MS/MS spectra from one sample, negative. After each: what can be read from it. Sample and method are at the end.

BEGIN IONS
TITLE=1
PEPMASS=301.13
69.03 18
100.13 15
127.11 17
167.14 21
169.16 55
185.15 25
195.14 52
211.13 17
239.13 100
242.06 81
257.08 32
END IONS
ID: Tentatively 3-hydroxy-4-octyl-5-oxooxolane-2,3-dicarboxylic acid, CCCCCCCCC1C(=O)OC(C(=O)O)C1(O)C(=O)O (C14H22O7, [M-H]-).

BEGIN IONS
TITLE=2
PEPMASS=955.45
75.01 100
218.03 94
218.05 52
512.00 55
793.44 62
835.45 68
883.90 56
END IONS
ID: Best ion formula, uncertain: C47H71O20-.

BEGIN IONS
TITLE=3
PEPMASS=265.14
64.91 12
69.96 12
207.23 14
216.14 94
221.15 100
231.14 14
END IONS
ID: Best ion formula, uncertain: C15H21O4-.

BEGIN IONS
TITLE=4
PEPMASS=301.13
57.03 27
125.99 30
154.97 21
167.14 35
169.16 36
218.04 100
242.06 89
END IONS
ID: The ion is C14H21O7-. This scan alone may not settle the call.

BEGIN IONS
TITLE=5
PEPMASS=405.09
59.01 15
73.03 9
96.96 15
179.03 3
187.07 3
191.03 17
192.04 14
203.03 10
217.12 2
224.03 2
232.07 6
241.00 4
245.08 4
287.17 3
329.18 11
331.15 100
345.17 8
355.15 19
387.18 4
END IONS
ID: The ion is C16H21O10S-. This scan alone may not settle the call.

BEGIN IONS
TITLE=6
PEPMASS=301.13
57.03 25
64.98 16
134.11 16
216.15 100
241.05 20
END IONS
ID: The ion is C14H21O7-. This scan alone may not settle the call.

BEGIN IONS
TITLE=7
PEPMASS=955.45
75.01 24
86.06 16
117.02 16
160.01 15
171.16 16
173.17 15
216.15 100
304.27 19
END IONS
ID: Best ion formula, uncertain: C47H71O20-. This scan alone may not settle the call.

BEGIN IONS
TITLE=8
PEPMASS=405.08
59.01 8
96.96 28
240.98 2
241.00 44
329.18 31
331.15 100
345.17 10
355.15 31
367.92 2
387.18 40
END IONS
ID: The ion is C16H21O10S-. This scan alone may not settle the call.

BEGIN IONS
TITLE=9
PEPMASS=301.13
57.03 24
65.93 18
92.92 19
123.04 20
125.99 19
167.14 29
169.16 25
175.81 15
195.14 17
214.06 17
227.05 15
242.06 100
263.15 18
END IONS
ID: The ion is C14H21O7-. This scan alone may not settle the call.

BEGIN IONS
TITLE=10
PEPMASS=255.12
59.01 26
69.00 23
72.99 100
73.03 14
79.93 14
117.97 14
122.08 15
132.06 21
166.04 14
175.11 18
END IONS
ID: The ion is C13H19O5-.

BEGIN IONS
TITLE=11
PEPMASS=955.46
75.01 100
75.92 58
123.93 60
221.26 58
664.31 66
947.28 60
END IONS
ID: Best ion formula, uncertain: C47H71O20-. This scan alone may not settle the call.

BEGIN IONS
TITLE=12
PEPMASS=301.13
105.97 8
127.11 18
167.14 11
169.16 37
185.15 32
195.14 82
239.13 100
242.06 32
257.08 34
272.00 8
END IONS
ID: The ion is C14H21O7-.

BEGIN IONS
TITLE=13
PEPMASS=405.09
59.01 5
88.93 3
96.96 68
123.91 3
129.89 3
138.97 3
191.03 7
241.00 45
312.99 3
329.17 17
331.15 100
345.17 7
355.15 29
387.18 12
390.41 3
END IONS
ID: The ion is C16H21O10S-. This scan alone may not settle the call.

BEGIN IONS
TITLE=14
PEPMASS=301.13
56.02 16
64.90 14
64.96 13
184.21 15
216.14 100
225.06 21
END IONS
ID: The ion is C14H21O7-. This scan alone may not settle the call.

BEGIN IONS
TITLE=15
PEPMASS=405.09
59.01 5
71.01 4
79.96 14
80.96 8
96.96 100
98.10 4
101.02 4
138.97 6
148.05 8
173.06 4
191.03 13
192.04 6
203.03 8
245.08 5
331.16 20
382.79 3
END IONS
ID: Ion C16H21O10S-, likely [M-H]- of C16H22O10S; structure open.
